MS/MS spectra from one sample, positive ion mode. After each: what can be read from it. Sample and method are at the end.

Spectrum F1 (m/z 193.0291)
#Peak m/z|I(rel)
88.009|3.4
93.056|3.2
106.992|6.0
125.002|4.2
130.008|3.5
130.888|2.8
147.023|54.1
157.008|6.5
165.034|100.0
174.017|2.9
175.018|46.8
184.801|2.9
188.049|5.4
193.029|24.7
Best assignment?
Mass differences fit H2O to 175.018, CO to 165.034, CH2O2 to 147.023. Retention time: 0.0 min.

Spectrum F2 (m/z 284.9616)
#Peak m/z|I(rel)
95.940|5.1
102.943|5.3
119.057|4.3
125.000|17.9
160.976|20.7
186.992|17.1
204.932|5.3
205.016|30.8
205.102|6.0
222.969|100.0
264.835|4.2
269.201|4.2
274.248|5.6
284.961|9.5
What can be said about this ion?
[M+H]+ of C6H12Cl3O4P; best candidate, uncertain: Tris(2-chloroethyl) phosphate, O=P(OCCCl)(OCCCl)OCCCl. This scan alone may not settle the call. Estimated probability 0.67. Retention time: 0.0 min.
Structure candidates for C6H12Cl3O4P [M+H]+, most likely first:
  Tris(2-chloroethyl) phosphate, O=P(OCCCl)(OCCCl)OCCCl: 0.67
  2-[bis(2-chloroethoxy)phosphoryl]ethyl hypochlorite, O=P(CCOCl)(OCCCl)OCCCl: 0.03
  none of these: 0.30

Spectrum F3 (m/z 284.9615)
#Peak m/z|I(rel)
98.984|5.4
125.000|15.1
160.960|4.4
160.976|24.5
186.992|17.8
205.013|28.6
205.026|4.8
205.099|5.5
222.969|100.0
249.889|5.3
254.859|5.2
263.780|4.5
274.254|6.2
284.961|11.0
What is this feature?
Likely Tris(2-chloroethyl) phosphate, O=P(OCCCl)(OCCCl)OCCCl (C6H12Cl3O4P, [M+H]+). This scan alone may not settle the call. Estimated probability 0.85. Retention time: 1.1 min.
Structure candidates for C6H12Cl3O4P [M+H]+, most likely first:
  Tris(2-chloroethyl) phosphate, O=P(OCCCl)(OCCCl)OCCCl: 0.85
  none of these: 0.15

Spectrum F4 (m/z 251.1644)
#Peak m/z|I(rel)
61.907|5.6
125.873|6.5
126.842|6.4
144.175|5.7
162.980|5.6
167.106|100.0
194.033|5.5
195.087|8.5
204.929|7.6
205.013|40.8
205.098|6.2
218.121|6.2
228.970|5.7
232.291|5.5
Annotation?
Best ion formula, uncertain: C15H23O3+. Estimated probability 0.64. Retention time: 1.9 min.
Peaks:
  167.106 C10H15O2+

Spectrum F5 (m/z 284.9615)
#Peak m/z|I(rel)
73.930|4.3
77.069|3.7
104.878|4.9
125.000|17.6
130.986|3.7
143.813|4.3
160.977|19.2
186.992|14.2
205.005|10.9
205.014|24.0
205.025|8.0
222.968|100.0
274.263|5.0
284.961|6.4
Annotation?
Likely Tris(2-chloroethyl) phosphate, O=P(OCCCl)(OCCCl)OCCCl (C6H12Cl3O4P, [M+H]+). Class: Organic phosphoric acids and derivatives. This scan alone may not settle the call. Estimated probability 0.85. Retention time: 3.0 min.
Structure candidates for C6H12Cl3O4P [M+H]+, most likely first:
  Tris(2-chloroethyl) phosphate, O=P(OCCCl)(OCCCl)OCCCl: 0.85
  none of these: 0.15

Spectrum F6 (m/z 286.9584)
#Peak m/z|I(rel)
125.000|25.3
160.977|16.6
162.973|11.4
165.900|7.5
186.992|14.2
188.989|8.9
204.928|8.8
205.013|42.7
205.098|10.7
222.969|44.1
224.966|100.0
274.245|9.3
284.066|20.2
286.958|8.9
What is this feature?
Best ion formula, uncertain: C6H13Cl3O4P+. The selected precursor is its M+2 isotope peak. Retention time: 3.0 min.

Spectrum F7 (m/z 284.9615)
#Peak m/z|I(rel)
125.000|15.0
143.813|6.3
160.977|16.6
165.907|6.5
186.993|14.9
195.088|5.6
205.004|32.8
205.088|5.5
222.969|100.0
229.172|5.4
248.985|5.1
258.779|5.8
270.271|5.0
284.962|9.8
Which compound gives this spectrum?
The ion is C6H13Cl3O4P+. Retention time: 4.0 min.

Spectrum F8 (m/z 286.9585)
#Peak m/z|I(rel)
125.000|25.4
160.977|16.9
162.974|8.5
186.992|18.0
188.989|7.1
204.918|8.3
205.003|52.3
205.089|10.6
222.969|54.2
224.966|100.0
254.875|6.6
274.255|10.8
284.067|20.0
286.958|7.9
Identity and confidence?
The ion is C6H13Cl3O4P+. The selected precursor is its M+2 isotope peak. Retention time: 4.1 min.

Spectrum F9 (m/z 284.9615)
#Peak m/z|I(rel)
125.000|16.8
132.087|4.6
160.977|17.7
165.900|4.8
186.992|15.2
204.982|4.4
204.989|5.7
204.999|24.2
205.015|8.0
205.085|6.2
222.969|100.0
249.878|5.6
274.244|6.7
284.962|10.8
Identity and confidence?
Likely Tris(2-chloroethyl) phosphate, O=P(OCCCl)(OCCCl)OCCCl (C6H12Cl3O4P, [M+H]+). This scan alone may not settle the call. Estimated probability 0.87. Retention time: 4.6 min.
Structure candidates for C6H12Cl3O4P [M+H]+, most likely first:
  Tris(2-chloroethyl) phosphate, O=P(OCCCl)(OCCCl)OCCCl: 0.87
  none of these: 0.13

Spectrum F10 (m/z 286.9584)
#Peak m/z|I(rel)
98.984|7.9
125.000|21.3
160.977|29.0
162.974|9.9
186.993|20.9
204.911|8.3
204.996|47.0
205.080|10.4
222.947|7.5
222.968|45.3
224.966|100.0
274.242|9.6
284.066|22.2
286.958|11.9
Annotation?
The ion is C6H13Cl3O4P+. The selected precursor is its M+2 isotope peak. Retention time: 4.6 min.

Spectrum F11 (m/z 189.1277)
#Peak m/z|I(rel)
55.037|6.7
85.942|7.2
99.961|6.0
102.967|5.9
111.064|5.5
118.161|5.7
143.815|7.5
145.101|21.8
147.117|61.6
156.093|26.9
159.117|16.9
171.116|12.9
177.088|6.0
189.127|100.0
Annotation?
The ion is C13H17O+. This scan alone may not settle the call. Estimated probability 0.98. Retention time: 4.8 min.
Peaks:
  145.101 C11H13+
  147.117 C11H15+
  156.093 C12H12+•
  159.117 C12H15+
  171.116 C13H15+
  189.127 C13H17O+ (precursor)

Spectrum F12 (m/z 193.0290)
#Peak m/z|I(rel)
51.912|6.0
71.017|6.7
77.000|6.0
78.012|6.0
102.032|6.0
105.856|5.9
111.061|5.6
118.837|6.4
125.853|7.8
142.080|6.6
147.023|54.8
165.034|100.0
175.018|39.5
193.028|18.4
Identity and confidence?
Mass differences fit H2O to 175.018, CO to 165.034, CH2O2 to 147.023. Retention time: 4.8 min.

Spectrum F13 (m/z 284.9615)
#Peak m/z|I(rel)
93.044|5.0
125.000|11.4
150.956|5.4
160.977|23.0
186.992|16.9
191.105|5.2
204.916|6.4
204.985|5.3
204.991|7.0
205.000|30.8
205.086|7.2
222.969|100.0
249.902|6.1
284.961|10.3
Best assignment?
The ion is C6H13Cl3O4P+. This scan alone may not settle the call. Retention time: 5.0 min.

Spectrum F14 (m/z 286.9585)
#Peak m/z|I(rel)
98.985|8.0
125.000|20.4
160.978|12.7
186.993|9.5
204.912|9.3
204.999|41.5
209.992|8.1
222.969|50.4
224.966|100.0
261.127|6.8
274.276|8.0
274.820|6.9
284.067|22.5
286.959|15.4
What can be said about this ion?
Best ion formula, uncertain: C6H13Cl3O4P+. The selected precursor is its M+2 isotope peak. Retention time: 5.0 min.

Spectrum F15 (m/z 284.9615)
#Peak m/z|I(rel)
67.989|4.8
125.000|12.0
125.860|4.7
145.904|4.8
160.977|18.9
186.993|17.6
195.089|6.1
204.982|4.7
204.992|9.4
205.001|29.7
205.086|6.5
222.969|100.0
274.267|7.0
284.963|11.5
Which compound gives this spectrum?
The ion is C6H13Cl3O4P+. This scan alone may not settle the call. Retention time: 5.8 min.

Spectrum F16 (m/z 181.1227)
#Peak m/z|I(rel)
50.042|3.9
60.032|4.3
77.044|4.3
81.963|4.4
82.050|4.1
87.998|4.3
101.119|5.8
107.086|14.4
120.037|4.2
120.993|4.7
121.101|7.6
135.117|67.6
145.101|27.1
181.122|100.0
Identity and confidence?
[M+H]+ of C11H16O2; best candidate, uncertain: Dihydroactinidiolide, CC1(C)CCCC2(C)OC(=O)C=C12. Estimated probability 0.51. Retention time: 6.0 min.
Peaks:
  107.086 C8H11+
  121.101 C9H13+
  135.117 C10H15+
  145.101 C11H13+
  181.122 C11H17O2+ (precursor)
Structure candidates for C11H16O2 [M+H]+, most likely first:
  Dihydroactinidiolide, CC1(C)CCCC2(C)OC(=O)C=C12: 0.51
  3,4-dimethyl-1-oxaspiro[4.5]dec-3-en-2-one, CC1=C(C)C2(CCCCC2)OC1=O: 0.12
  3,6,6-trimethyl-4,5,7,7a-tetrahydro-1-benzofuran-2-one, CC1=C2CCC(C)(C)CC2OC1=O: 0.09
  none of these: 0.28

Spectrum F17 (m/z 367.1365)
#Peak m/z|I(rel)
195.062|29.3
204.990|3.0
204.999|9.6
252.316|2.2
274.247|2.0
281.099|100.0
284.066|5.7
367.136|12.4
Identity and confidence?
Best ion formula, uncertain: C16H24NaO8+. Estimated probability 0.81. Retention time: 6.2 min.
Peaks:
  195.062 C8H12NaO4+
  281.099 C12H18NaO6+
  367.136 C16H24NaO8+ (precursor)

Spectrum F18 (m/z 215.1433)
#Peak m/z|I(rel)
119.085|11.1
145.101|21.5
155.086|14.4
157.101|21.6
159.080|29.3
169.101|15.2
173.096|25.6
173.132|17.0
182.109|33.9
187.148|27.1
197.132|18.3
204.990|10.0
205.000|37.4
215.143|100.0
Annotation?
The ion is C15H19O+. Estimated probability 0.97. Retention time: 6.5 min.
Peaks:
  119.085 C9H11+
  145.101 C11H13+
  155.086 C12H11+
  157.101 C12H13+
  159.080 C11H11O+
  169.101 C13H13+
  173.096 C12H13O+
  173.132 C13H17+
  182.109 C14H14+•
  187.148 C14H19+
  197.132 C15H17+
  215.143 C15H19O+ (precursor)

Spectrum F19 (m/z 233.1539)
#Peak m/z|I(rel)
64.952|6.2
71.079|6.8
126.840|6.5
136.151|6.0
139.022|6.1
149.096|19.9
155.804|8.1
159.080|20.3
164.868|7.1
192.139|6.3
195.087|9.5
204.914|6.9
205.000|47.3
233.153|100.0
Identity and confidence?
Best ion formula, uncertain: C15H21O2+. This scan alone may not settle the call. Retention time: 6.5 min.

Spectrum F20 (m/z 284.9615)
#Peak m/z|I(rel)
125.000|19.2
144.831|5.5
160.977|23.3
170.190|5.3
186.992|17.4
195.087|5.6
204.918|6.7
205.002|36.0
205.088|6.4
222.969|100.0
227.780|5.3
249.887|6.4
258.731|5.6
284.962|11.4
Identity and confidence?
Likely Tris(2-chloroethyl) phosphate, O=P(OCCCl)(OCCCl)OCCCl (C6H12Cl3O4P, [M+H]+). This scan alone may not settle the call. Estimated probability 0.85. Retention time: 6.7 min.
Structure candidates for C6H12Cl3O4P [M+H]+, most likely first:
  Tris(2-chloroethyl) phosphate, O=P(OCCCl)(OCCCl)OCCCl: 0.85
  none of these: 0.15

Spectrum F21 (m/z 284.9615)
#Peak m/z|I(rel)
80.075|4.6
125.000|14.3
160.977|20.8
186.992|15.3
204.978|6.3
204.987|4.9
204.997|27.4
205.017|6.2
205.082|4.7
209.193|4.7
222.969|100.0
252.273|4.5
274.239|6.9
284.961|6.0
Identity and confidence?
Likely Tris(2-chloroethyl) phosphate, O=P(OCCCl)(OCCCl)OCCCl (C6H12Cl3O4P, [M+H]+). This scan alone may not settle the call. Estimated probability 0.87. Retention time: 7.2 min.
Structure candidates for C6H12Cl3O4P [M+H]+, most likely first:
  Tris(2-chloroethyl) phosphate, O=P(OCCCl)(OCCCl)OCCCl: 0.87
  none of these: 0.13

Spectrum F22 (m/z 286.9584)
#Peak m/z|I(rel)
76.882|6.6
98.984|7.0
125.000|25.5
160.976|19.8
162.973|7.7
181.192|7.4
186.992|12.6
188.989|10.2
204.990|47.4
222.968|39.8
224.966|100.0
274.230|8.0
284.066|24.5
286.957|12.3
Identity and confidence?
The ion is C6H13Cl3O4P+. The selected precursor is its M+2 isotope peak. Retention time: 7.2 min.

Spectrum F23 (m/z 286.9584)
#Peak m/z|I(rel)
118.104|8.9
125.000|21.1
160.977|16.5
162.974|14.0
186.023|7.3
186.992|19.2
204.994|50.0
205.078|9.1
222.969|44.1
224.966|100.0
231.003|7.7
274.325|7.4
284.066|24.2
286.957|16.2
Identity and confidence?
Best ion formula, uncertain: C6H13Cl3O4P+. The selected precursor is its M+2 isotope peak. Retention time: 7.9 min.

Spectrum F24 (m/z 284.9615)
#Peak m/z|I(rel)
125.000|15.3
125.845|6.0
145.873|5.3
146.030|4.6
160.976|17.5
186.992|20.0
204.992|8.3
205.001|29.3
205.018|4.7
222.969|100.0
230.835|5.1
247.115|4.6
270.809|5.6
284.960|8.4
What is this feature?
Likely Tris(2-chloroethyl) phosphate, O=P(OCCCl)(OCCCl)OCCCl (C6H12Cl3O4P, [M+H]+). This scan alone may not settle the call. Estimated probability 0.85. Retention time: 8.0 min.
Structure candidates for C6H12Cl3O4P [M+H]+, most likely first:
  Tris(2-chloroethyl) phosphate, O=P(OCCCl)(OCCCl)OCCCl: 0.85
  none of these: 0.15

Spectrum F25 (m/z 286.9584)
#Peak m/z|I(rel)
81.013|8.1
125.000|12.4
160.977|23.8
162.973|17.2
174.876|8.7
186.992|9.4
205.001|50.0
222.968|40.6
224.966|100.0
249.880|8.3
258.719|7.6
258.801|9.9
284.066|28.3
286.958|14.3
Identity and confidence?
The ion is C6H13Cl3O4P+. The selected precursor is its M+2 isotope peak. Retention time: 8.4 min.

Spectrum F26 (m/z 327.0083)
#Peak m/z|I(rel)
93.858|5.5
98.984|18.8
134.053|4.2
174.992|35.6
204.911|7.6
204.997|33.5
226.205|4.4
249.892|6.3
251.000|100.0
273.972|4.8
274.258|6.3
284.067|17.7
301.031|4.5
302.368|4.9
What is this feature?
The ion is C9H19Cl3O4P+. This scan alone may not settle the call. Retention time: 8.5 min.

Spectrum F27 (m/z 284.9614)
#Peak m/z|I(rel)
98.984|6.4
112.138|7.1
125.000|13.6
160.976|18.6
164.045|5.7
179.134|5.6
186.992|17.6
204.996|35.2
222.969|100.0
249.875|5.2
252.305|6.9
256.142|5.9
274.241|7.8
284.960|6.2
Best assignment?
Likely Tris(2-chloroethyl) phosphate, O=P(OCCCl)(OCCCl)OCCCl (C6H12Cl3O4P, [M+H]+). Class: Organic phosphoric acids and derivatives. This scan alone may not settle the call. Estimated probability 0.87. Retention time: 8.8 min.
Structure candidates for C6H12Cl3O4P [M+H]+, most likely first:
  Tris(2-chloroethyl) phosphate, O=P(OCCCl)(OCCCl)OCCCl: 0.87
  none of these: 0.13

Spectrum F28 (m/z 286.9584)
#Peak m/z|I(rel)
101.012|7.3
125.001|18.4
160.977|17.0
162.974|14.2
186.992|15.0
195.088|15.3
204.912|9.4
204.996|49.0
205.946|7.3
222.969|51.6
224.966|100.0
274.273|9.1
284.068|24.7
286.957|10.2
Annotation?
Best ion formula, uncertain: C6H13Cl3O4P+. The selected precursor is its M+2 isotope peak. Retention time: 9.2 min.

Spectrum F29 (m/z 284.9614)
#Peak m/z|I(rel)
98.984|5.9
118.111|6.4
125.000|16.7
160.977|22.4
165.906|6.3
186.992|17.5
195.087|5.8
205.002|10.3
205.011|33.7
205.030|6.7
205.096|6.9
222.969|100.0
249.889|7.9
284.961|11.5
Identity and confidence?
Likely Tris(2-chloroethyl) phosphate, O=P(OCCCl)(OCCCl)OCCCl (C6H12Cl3O4P, [M+H]+). This scan alone may not settle the call. Estimated probability 0.85. Retention time: 9.5 min.
Structure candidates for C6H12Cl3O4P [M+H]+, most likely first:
  Tris(2-chloroethyl) phosphate, O=P(OCCCl)(OCCCl)OCCCl: 0.85
  none of these: 0.15

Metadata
Sample origin: Chrysotila carterae
MS platform: LTQ Orbitrap
Extract: ethyl acetate
Material: microalgal culture extract
Strain: CCAP 961-2
Study: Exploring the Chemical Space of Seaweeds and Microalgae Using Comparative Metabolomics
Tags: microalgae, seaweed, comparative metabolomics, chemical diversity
